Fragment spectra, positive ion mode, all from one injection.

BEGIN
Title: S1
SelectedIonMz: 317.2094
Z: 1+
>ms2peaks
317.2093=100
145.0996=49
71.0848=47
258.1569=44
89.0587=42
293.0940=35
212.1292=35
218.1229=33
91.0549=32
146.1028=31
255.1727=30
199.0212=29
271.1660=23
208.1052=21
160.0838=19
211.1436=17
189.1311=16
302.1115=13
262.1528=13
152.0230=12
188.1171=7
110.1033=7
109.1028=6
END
Best ion formula, uncertain: C20H29O3+. This scan alone may not settle the call. Some main peaks are unassigned, so the spectrum may be mixed. Observed at 4.7 min.

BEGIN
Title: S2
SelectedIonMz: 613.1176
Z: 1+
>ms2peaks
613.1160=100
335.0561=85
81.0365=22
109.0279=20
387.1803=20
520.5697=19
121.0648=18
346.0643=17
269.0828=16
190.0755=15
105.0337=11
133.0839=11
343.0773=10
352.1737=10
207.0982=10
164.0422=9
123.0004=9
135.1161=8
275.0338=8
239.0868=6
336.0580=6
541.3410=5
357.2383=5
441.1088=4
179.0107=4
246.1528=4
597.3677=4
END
By mass alone: 135.1161 C10H15+, 121.0648 C8H9O+. Observed at 4.9 min.

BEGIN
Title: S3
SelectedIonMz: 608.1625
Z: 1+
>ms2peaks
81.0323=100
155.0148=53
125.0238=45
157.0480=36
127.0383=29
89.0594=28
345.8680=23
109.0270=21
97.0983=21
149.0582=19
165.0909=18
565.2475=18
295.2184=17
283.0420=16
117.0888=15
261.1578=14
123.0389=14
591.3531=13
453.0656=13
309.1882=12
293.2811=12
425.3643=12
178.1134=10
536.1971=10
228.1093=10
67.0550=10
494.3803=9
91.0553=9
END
By mass alone: 125.0238 C6H5O3+, 89.0594 C4H9O2+. Observed at 4.9 min.

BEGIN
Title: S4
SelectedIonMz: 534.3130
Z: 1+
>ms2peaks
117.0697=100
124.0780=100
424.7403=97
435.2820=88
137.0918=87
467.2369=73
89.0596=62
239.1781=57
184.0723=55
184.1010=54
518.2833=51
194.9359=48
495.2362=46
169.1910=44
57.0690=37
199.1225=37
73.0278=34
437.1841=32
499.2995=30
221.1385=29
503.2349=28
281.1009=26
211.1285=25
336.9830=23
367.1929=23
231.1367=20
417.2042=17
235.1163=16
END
By mass alone: 117.0697 C9H9+, 89.0596 C4H9O2+, 73.0278 C3H5O2+, 57.0690 C4H9+. Observed at 4.9 min.

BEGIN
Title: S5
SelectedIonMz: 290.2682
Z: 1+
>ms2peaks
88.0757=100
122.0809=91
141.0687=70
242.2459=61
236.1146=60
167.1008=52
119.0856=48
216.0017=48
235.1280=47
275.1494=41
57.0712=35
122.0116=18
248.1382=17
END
Ion formula C16H36NO3+; adduct and structure open. This scan alone may not settle the call. Observed at 5.5 min.

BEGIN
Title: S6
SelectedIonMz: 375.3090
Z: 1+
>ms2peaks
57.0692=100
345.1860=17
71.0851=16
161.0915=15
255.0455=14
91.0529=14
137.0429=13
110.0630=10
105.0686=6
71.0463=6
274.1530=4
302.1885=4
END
Best ion formula, uncertain: C21H43O5+. Another ion of the same compound would help confirm this. (p = 0.53). Observed at 5.7 min.
Peak formulas, by exact mass: 105.0686 = C8H9+ | 91.0529 = C7H7+ | 71.0851 = C5H11+ | 57.0692 = C4H9+

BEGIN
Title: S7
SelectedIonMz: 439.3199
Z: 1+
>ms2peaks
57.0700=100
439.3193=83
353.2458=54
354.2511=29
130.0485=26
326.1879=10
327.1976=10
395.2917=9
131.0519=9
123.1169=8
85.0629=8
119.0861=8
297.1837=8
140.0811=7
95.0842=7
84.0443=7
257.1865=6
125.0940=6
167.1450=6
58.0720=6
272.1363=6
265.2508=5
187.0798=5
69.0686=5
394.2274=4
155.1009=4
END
Best ion formula, uncertain: C29H43O3+. This scan alone may not settle the call. (p = 0.87). Observed at 7.2 min.
Peak formulas, by exact mass: 439.3193 = C29H43O3+ precursor | 395.2917 = C27H39O2+ (C2H4O lost) | 353.2458 = C24H33O2+ (C5H10O lost) | 326.1879 = C21H26O3+• | 297.1837 = C20H25O2+ | 265.2508 = C18H33O+ | 123.1169 = C9H15+ | 95.0842 = C7H11+ | 57.0700 = C4H9+

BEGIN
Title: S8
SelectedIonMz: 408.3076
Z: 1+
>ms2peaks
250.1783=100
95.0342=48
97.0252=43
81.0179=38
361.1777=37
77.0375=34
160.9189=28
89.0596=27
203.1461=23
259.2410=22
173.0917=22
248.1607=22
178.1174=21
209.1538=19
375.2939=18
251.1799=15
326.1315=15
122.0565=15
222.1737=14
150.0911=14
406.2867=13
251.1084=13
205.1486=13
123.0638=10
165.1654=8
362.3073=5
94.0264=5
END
By mass alone: 150.0911 C9H12NO+, 95.0342 C3H3N4+, 89.0596 C4H9O2+, 77.0375 C6H5+. Observed at 7.2 min.

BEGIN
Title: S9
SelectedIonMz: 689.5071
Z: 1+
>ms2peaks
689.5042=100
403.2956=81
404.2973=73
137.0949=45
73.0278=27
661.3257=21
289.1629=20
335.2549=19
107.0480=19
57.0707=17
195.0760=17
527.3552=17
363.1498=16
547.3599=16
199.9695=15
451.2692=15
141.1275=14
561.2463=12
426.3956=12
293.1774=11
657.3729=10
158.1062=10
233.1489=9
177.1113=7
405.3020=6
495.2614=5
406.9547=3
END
By mass alone: 141.1275 C9H17O+, 73.0278 C3H5O2+. Observed at 7.5 min.

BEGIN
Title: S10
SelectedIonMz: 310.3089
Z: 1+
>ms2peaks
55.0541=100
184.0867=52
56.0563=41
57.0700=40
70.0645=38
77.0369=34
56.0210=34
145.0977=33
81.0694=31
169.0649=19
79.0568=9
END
Best ion formula, uncertain: C20H40NO+. This scan alone may not settle the call. Observed at 7.6 min.

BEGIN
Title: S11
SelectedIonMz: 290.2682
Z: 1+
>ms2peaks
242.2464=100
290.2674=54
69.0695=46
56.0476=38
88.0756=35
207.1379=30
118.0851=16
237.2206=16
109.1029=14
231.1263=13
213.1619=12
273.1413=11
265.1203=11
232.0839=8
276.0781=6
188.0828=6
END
Best ion formula, uncertain: C16H36NO3+. This scan alone may not settle the call. (p = 0.88). Observed at 8.0 min.
Peak formulas, by exact mass: 290.2674 = C16H36NO3+ precursor | 242.2464 = C15H32NO+ (CH4O2 lost) | 237.2206 = C16H29O+ (2 H2O + NH3 lost) | 118.0851 = C5H12NO2+ | 88.0756 = C4H10NO+ | 69.0695 = C5H9+

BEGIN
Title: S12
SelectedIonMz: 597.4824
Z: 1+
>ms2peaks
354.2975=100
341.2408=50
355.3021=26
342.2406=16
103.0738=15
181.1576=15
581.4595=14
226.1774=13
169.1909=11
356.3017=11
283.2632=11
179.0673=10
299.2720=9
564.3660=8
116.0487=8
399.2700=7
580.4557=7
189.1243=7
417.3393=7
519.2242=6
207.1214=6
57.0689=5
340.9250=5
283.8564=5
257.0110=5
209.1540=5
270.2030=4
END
Likely formula C34H64N2O6 ([M+H]+, ion C34H65N2O6+). Another ion of the same compound would help confirm this. (p = 0.73). Observed at 8.4 min.
Peak formulas, by exact mass: 581.4595 = C34H63NO6+• | 580.4557 = C34H62NO6+ (NH3 lost) | 354.2975 = C21H40NO3+ | 341.2408 = C18H33N2O4+ | 299.2720 = C22H35+ | 283.2632 = C18H35O2+ | 209.1540 = C13H21O2+ | 207.1214 = C9H19O5+ | 181.1576 = C12H21O+ | 116.0487 = C8H6N+ | 57.0689 = C4H9+

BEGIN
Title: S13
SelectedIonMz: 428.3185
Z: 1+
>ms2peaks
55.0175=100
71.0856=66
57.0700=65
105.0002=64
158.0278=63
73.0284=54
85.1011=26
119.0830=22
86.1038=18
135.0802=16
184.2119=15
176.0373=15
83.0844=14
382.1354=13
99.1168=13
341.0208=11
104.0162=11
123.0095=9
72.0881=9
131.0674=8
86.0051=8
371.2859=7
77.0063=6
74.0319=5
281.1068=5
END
Candidate ion formulas, none certain: C24H46NO3S+, score 0.27. By mass alone: 135.0802 C9H11O+, 99.1168 C7H15+, 85.1011 C6H13+, 83.0844 C6H11+, 73.0284 C3H5O2+, 71.0856 C5H11+, 57.0700 C4H9+, 55.0175 C3H3O+. Observed at 8.6 min.

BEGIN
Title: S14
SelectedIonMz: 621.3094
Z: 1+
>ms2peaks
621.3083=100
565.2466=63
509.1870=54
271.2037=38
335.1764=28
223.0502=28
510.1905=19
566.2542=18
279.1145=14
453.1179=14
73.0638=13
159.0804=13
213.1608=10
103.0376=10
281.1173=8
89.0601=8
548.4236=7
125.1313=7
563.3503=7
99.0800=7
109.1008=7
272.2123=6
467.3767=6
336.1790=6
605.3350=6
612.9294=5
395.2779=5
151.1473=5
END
Likely formula C33H50O7P2 ([M+H]+, ion C33H51O7P2+). This scan alone may not settle the call. (p = 0.84). Observed at 8.9 min.
Peak formulas, by exact mass: 621.3083 = C33H51O7P2+ precursor | 566.2542 = C29H44O7P2+• | 565.2466 = C29H43O7P2+ (C4H8 lost) | 281.1173 = C18H17O3+ | 272.2123 = C19H28O+• | 271.2037 = C19H27O+ | 223.0502 = C11H12O3P+ | 159.0804 = C11H11O+ | 151.1473 = C11H19+ | 125.1313 = C9H17+ | 109.1008 = C8H13+ | 103.0376 = C4H7O3+ | 99.0800 = C6H11O+ | 73.0638 = C4H9O+
Chance of each structure for C33H50O7P2 [M+H]+: CC(C)(C)c1ccc(OP2OCC3(CO2)COP(=O)(Oc2ccc(C(C)(C)C)cc2C(C)(C)C)OC3)c(C(C)(C)C)c1, p=0.10 | CC(C)(C)c1ccc(OP2(=O)CC3(CO2)COP(=O)(Oc2ccc(C(C)(C)C)cc2C(C)(C)C)OC3)c(C(C)(C)C)c1 (in silico), p=0.03 | not listed, p=0.87

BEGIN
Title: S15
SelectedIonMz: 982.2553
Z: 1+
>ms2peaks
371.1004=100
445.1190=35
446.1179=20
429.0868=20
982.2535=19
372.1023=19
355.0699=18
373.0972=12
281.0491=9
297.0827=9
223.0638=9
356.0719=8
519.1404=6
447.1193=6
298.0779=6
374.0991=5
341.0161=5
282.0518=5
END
Likely siloxane background ion. (p = 0.95). Observed at 11.8 min.

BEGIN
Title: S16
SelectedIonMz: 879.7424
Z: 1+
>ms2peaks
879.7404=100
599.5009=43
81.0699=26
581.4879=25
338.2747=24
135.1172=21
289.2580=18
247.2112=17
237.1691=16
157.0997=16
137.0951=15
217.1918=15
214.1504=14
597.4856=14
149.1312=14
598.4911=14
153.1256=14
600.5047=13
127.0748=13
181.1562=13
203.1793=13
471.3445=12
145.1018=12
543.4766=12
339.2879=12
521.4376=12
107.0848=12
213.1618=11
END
Likely formula C57H98O6 ([M+H]+, ion C57H99O6+). (p = 0.90). Observed at 12.5 min.
Peak formulas, by exact mass: 879.7404 = C57H99O6+ precursor | 599.5009 = C39H67O4+ | 598.4911 = C39H66O4+• | 597.4856 = C39H65O4+ | 581.4879 = C39H65O3+ | 543.4766 = C36H63O3+ | 471.3445 = C30H47O4+ | 339.2879 = C21H39O3+ | 237.1691 = C11H25O5+ | 203.1793 = C15H23+ | 157.0997 = C12H13+ | 149.1312 = C11H17+ | 137.0951 = C9H13O+ | 135.1172 = C10H15+ | 127.0748 = C7H11O2+ | 107.0848 = C8H11+ | 81.0699 = C6H9+

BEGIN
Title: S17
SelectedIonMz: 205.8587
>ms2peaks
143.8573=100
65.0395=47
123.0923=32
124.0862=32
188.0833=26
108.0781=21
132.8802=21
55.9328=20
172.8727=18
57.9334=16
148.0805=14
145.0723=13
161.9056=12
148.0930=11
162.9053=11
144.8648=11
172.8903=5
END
Likely inorganic or metal-containing ion. This scan alone may not settle the call. (p = 0.78). Observed at 15.2 min.

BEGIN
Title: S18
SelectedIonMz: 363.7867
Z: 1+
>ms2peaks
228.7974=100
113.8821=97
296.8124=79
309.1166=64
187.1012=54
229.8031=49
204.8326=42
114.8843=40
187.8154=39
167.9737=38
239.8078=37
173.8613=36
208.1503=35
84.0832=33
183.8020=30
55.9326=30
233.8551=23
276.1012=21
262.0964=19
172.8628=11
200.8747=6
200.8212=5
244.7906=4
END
Likely inorganic or metal-containing ion. (p = 0.65). Observed at 15.4 min.

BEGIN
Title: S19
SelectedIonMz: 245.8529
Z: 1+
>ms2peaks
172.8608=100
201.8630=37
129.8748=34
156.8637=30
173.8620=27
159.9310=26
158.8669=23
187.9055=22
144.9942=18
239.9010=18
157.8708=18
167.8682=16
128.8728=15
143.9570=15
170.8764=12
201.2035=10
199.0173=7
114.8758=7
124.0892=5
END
Likely inorganic or metal-containing ion. (p = 0.65). Observed at 15.4 min.

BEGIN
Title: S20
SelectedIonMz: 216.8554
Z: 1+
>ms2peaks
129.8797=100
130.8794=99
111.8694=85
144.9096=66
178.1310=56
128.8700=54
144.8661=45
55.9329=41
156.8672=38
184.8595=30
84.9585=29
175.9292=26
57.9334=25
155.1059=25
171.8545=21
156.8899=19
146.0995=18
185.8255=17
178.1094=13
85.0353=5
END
Likely inorganic or metal-containing ion. (p = 0.65). Observed at 15.4 min.

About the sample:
Organism: Tunicata
MS platform: 6545 Q-TOF LC/MS
Study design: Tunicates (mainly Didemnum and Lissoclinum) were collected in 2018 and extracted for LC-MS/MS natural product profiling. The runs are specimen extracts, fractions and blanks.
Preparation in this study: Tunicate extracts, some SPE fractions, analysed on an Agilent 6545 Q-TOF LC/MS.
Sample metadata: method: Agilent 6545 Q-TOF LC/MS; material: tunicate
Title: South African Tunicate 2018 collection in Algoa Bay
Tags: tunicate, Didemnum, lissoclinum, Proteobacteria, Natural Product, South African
